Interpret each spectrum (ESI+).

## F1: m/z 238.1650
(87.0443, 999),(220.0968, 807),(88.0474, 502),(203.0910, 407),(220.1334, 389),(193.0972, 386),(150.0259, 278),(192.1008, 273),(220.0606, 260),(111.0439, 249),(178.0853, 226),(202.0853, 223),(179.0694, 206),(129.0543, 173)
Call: Tentative composition C10H24NO5+. Another ion of the same compound would help confirm this. tR 2.8 min.

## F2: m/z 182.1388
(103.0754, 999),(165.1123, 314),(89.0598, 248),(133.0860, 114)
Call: [M+NH4]+ of C7H16O4, probably Triethylene glycol monomethyl ether, COCCOCCOCCO. Class: Organooxygen compounds. tR 2.2 min.
Candidates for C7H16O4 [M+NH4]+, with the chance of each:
- Triethylene glycol monomethyl ether, COCCOCCOCCO: 80%
- something else: 20%
Peak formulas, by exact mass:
- m/z 89.0598 C4H9O2+ (loss of C3H11NO2)
- m/z 103.0754 C5H11O2+ (loss of C2H9NO2)
- m/z 133.0860 C6H13O3+ (loss of CH7NO)
- m/z 165.1123 C7H17O4+ (loss of NH3)

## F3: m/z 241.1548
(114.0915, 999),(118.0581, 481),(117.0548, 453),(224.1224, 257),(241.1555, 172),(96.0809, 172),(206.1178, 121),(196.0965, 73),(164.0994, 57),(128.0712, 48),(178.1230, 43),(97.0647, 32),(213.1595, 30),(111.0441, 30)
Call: Tentative composition C12H21N2O3+. tR 2.9 min.
Peak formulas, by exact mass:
- m/z 96.0809 C6H10N+ (loss of C6H11NO3)
- m/z 114.0915 C6H12NO+ (loss of C6H9NO2)
- m/z 117.0548 C5H9O3+ (loss of C7H12N2)
- m/z 128.0712 C6H10NO2+ (loss of C6H11NO)
- m/z 178.1230 C11H16NO+ (loss of CH5NO2)
- m/z 196.0965 C10H14NO3+ (loss of C2H7N)
- m/z 206.1178 C12H16NO2+ (loss of H2O + NH3)
- m/z 241.1555 C12H21N2O3+ precursor

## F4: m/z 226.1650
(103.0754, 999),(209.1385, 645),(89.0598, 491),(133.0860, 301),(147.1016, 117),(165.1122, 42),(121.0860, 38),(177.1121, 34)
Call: [M+NH4]+ of C9H20O5, probably COCCOCCOCCOCCO. Class: Organooxygen compounds. tR 2.9 min.
Candidates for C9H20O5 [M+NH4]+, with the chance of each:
- COCCOCCOCCOCCO: 81%
- something else: 19%
Peak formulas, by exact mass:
- m/z 89.0598 C4H9O2+ (loss of C5H15NO3)
- m/z 103.0754 C5H11O2+ (loss of C4H13NO3)
- m/z 133.0860 C6H13O3+ (loss of C3H11NO2)
- m/z 147.1016 C7H15O3+ (loss of C2H9NO2)
- m/z 165.1122 C7H17O4+ (loss of C2H7NO)
- m/z 209.1385 C9H21O5+ (loss of NH3)

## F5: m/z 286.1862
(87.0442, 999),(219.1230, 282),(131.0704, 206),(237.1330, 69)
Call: Ion C11H28NO7+, likely [M+NH4]+ of C11H24O7; structure open. tR 2.8 min.
Candidates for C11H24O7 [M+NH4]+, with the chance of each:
- COC(O)COCCOCCOCCOCCO: 15%
- something else: 85%
Peak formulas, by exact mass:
- m/z 87.0442 C4H7O2+ (loss of C7H21NO5)
- m/z 131.0704 C6H11O3+ (loss of C5H17NO4)
- m/z 219.1230 C10H19O5+ (loss of CH9NO2)
- m/z 237.1330 C10H21O6+ (loss of CH7NO)

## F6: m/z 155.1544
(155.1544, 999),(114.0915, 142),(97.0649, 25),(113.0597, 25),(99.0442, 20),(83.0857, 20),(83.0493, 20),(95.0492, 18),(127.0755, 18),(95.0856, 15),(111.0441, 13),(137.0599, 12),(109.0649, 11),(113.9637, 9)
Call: Fragments with one fitting formula: 95.0856 C7H11+, 83.0857 C6H11+. Formula: undetermined. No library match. tR 2.8 min.

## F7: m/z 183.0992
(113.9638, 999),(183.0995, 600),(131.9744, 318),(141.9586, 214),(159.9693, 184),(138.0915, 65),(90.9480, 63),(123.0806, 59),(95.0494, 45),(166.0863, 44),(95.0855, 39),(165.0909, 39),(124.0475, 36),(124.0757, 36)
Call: Tentative composition C6H11N6O+. This spectrum alone may not be enough to confirm it. Much of the strong signal is not assigned to this ion. tR 2.5 min.

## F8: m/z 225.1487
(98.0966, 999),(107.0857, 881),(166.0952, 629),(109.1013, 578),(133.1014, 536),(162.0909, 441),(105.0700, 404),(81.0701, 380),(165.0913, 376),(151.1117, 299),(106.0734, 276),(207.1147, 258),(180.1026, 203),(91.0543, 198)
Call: Ion C13H21O3+, likely [M+H]+ of C13H20O3; structure open. tR 2.9 min.
Peak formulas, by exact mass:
- m/z 81.0701 C6H9+ (loss of C7H12O3)
- m/z 91.0543 C7H7+ (loss of C6H14O3)
- m/z 105.0700 C8H9+ (loss of C5H12O3)
- m/z 107.0857 C8H11+ (loss of C5H10O3)
- m/z 109.1013 C8H13+ (loss of C5H8O3)
- m/z 133.1014 C10H13+ (loss of C3H8O3)
- m/z 151.1117 C10H15O+ (loss of C3H6O2)
- m/z 165.0913 C10H13O2+ (loss of C3H8O)

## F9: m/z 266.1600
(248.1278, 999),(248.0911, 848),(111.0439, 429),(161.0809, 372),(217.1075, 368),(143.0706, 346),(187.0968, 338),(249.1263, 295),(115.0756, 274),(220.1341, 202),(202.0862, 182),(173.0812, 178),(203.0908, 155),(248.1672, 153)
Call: Ion C11H24NO6+, likely [M+NH4]+ of C11H20O6; structure open. tR 2.6 min.

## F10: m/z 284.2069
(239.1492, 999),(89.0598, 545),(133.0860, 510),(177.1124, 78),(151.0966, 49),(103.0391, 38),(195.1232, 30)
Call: [M+NH4]+ of C12H26O6; best candidate, uncertain: 3,6,9,12,15-Pentaoxaheptadecan-1-ol, CCOCCOCCOCCOCCOCCO. Class: Organooxygen compounds. tR 2.5 min.
Candidates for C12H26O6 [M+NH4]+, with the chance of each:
- 3,6,9,12,15-Pentaoxaheptadecan-1-ol, CCOCCOCCOCCOCCOCCO: 54%
- something else: 46%
Peak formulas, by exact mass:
- m/z 89.0598 C4H9O2+ (loss of C8H21NO4)
- m/z 133.0860 C6H13O3+ (loss of C6H17NO3)
- m/z 151.0966 C6H15O4+ (loss of C6H15NO2)
- m/z 239.1492 C10H23O6+ (loss of C2H7N)

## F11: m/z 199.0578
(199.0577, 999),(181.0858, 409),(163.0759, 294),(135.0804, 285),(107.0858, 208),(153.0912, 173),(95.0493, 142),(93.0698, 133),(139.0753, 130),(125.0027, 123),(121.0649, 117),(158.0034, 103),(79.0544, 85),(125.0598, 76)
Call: Ion formula C7H12NaO5+; adduct and structure open. Another ion of the same compound would help confirm this. tR 2.6 min.

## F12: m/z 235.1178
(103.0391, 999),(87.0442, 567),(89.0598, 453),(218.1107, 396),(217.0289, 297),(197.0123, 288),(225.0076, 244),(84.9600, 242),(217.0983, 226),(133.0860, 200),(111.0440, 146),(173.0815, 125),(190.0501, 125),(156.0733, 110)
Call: Ion C10H19O6+, likely [M+H]+ of C10H18O6; structure open. tR 2.4 min.
Peak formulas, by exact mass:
- m/z 87.0442 C4H7O2+ (loss of C6H12O4)
- m/z 89.0598 C4H9O2+ (loss of C6H10O4)
- m/z 103.0391 C4H7O3+ (loss of C6H12O3)
- m/z 111.0440 C6H7O2+ (loss of C4H12O4)
- m/z 133.0860 C6H13O3+ (loss of C4H6O3)
- m/z 173.0815 C8H13O4+ (loss of C2H6O2)

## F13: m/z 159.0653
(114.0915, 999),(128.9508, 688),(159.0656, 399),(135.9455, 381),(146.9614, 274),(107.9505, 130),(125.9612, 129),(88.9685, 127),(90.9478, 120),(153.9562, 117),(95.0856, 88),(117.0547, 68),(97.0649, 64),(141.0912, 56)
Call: Ion formula C7H11O4+; adduct and structure open. This scan alone may not settle the call. Much of the strong signal is not assigned to this ion. tR 2.7 min.

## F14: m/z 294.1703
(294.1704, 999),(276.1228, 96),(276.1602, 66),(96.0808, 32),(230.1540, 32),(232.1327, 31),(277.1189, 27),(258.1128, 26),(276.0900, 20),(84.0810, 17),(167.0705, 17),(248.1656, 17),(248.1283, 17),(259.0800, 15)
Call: Tentative composition C16H24NO4+. tR 2.8 min.
Peak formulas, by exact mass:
- m/z 84.0810 C5H10N+
- m/z 96.0808 C6H10N+ (loss of C10H14O4)
- m/z 167.0705 C9H11O3+ (loss of C7H13NO)
- m/z 230.1540 C15H20NO+ (loss of CH2O2 + H2O)
- m/z 232.1327 C14H18NO2+ (loss of C2H6O2)
- m/z 248.1283 C14H18NO3+ (loss of C2H6O)
- m/z 248.1656 C15H22NO2+ (loss of CH2O2)
- m/z 276.1602 C16H22NO3+ (loss of H2O)
- m/z 294.1704 C16H24NO4+ precursor

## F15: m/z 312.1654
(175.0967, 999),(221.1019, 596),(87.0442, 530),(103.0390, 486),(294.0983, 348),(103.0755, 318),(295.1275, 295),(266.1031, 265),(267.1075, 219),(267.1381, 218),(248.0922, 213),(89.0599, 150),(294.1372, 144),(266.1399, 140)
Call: Ion C12H26NO8+, likely [M+NH4]+ of C12H22O8; structure open. This scan alone may not settle the call. tR 2.7 min.
Peak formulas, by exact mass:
- m/z 87.0442 C4H7O2+
- m/z 89.0599 C4H9O2+
- m/z 103.0390 C4H7O3+
- m/z 103.0755 C5H11O2+
- m/z 175.0967 C8H15O4+ (loss of C4H11NO4)
- m/z 221.1019 C9H17O6+ (loss of C3H9NO2)
- m/z 267.1075 C10H19O8+ (loss of C2H7N)

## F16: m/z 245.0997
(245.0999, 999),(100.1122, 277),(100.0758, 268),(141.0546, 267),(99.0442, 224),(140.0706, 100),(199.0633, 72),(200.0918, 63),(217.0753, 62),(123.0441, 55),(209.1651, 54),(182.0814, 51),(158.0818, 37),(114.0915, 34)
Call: Ion formula C9H18NaO6+; adduct and structure open. Another ion of the same compound would help confirm this. tR 2.5 min.

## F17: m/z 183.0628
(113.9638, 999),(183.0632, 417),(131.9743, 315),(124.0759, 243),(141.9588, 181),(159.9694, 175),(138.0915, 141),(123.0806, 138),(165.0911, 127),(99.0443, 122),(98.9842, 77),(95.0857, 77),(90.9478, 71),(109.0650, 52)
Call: Tentative composition C7H12NaO4+. This scan alone may not settle the call. Much of the strong signal is not assigned to this ion. tR 2.9 min.

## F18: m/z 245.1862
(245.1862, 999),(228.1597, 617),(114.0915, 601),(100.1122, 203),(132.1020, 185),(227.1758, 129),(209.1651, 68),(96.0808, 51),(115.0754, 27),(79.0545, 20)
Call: [M+H]+ of C12H24N2O3, probably N-(6-aminohexanoyl)-6-aminohexanoic acid, NCCCCCC(=O)NCCCCCC(=O)O. Class: Fatty Acyls. tR 2.3 min.
Candidates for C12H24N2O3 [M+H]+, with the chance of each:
- N-(6-aminohexanoyl)-6-aminohexanoic acid, NCCCCCC(=O)NCCCCCC(=O)O: 74%
- something else: 26%
Peak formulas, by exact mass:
- m/z 96.0808 C6H10N+ (loss of C6H15NO3)
- m/z 100.1122 C6H14N+ (loss of C6H11NO3)
- m/z 114.0915 C6H12NO+ (loss of C6H13NO2)
- m/z 115.0754 C6H11O2+ (loss of C6H14N2O)
- m/z 132.1020 C6H14NO2+ (loss of C6H11NO)
- m/z 209.1651 C12H21N2O+ (loss of 2 H2O)
- m/z 227.1758 C12H23N2O2+ (loss of H2O)
- m/z 228.1597 C12H22NO3+ (loss of NH3)
- m/z 245.1862 C12H25N2O3+ precursor

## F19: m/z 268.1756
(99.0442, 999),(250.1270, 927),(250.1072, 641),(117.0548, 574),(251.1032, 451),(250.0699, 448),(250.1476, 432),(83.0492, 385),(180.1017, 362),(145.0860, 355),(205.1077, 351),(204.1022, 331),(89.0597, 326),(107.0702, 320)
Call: Tentative composition C11H26NO6+. This scan alone may not settle the call. tR 2.3 min.

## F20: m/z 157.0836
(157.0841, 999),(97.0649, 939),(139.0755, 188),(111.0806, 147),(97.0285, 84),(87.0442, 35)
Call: [M+Na]+ of C6H14O3; best candidate, uncertain: 2-(2-Ethoxyethoxy)ethanol, CCOCCOCCO. Class: Organooxygen compounds. Another ion of the same compound would help confirm this. tR 2.4 min.
Peak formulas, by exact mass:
- m/z 97.0649 C6H9O+ (loss of H5NaO2)
- m/z 157.0841 C6H14NaO3+ precursor

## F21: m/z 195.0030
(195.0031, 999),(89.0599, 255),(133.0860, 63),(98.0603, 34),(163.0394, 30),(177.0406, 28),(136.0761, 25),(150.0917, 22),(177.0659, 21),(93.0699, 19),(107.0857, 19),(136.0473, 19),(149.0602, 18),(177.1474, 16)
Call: Formula: undetermined. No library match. tR 2.4 min.

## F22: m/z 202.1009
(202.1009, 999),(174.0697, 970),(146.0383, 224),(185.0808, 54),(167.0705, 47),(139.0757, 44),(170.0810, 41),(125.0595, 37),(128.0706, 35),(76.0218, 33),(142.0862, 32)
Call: Ion C8H16N3OS+, likely [M+H]+ of C8H15N3OS; structure open. This scan alone may not settle the call. tR 2.9 min.
Peak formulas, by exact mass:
- m/z 146.0383 C4H8N3OS+ (loss of C4H8)
- m/z 174.0697 C6H12N3OS+ (loss of C2H4)
- m/z 202.1009 C8H16N3OS+ precursor

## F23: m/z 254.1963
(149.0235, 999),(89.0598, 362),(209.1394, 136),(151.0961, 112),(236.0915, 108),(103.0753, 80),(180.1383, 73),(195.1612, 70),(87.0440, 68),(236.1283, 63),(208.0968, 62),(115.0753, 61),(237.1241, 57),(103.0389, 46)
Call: Tentative composition C11H28NO5+. This scan alone may not settle the call. tR 2.9 min.

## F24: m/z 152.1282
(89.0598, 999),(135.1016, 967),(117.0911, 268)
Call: [M+NH4]+ of C6H14O3, probably 2-(2-Ethoxyethoxy)ethanol, CCOCCOCCO. Class: Organooxygen compounds. tR 2.4 min.
Candidates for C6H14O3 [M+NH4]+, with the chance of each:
- 2-(2-Ethoxyethoxy)ethanol, CCOCCOCCO: 77%
- something else: 23%
Peak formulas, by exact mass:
- m/z 89.0598 C4H9O2+ (loss of C2H9NO)
- m/z 117.0911 C6H13O2+ (loss of H2O + NH3)
- m/z 135.1016 C6H15O3+ (loss of NH3)

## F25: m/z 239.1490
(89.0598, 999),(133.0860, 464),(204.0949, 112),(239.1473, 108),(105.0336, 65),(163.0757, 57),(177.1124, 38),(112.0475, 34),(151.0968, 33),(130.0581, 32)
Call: [M+H]+ of C10H22O6; best candidate, uncertain: pentaethylene glycol, OCCOCCOCCOCCOCCO. Class: Organooxygen compounds. tR 2.6 min.
Candidates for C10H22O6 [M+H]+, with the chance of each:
- pentaethylene glycol, OCCOCCOCCOCCOCCO: 69%
- something else: 31%
Peak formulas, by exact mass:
- m/z 89.0598 C4H9O2+ (loss of C6H14O4)
- m/z 105.0336 C7H5O+ (loss of C3H18O5)
- m/z 133.0860 C6H13O3+ (loss of C4H10O3)
- m/z 239.1473 C10H23O6+ precursor

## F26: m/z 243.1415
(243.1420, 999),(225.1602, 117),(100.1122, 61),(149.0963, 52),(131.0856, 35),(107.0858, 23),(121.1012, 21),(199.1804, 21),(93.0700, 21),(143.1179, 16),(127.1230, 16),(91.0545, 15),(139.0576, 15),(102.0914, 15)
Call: Fragments with one fitting formula: 143.1179 C7H15N2O+, 121.1012 C9H13+, 107.0858 C8H11+, 102.0914 C5H12NO+, 93.0700 C7H9+. Formula: undetermined. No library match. tR 2.8 min.

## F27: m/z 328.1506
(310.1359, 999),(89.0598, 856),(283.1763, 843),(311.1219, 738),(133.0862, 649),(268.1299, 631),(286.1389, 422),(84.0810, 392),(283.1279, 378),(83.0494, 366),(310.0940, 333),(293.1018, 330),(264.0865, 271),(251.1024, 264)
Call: Precursor loses C2H2O to 286.1389, C2H4O2 to 268.1299. Fragments with one fitting formula: 133.0862 C6H13O3+, 89.0598 C4H9O2+, 84.0810 C5H10N+, 83.0494 C5H7O+. Formula: undetermined. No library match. tR 2.7 min.

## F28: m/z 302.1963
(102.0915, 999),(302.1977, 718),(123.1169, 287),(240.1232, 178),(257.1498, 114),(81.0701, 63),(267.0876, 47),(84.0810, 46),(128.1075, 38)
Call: Ion C15H28NO5+, likely [M+H]+ of C15H27NO5; structure open. tR 2.3 min.
Candidates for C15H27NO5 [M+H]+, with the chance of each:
- CC1(C)CC(OC(=O)CCC(=O)O)CC(C)(C)N1CCO: 47%
- CC(O)N1C(C)(C)CC(OC(=O)CCC(=O)O)CC1(C)C: 3%
- something else: 50%
Peak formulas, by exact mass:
- m/z 81.0701 C6H9+
- m/z 84.0810 C5H10N+
- m/z 102.0915 C5H12NO+
- m/z 123.1169 C9H15+ (loss of C6H13NO5)
- m/z 240.1232 C12H18NO4+ (loss of C3H10O)
- m/z 302.1977 C15H28NO5+ precursor

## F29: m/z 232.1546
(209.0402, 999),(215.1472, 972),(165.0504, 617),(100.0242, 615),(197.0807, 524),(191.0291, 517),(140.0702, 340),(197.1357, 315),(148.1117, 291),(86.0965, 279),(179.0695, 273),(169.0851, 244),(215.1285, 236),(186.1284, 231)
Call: Tentative composition C11H22NO4+. This scan alone may not settle the call. tR 2.4 min.

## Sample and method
Source given for the study: environmental samples
Instrument: Q Exactive
Sample: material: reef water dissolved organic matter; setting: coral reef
Study: Moorea2021 Diel PearlJam Recharge
Tags: Coral reefs, DOM
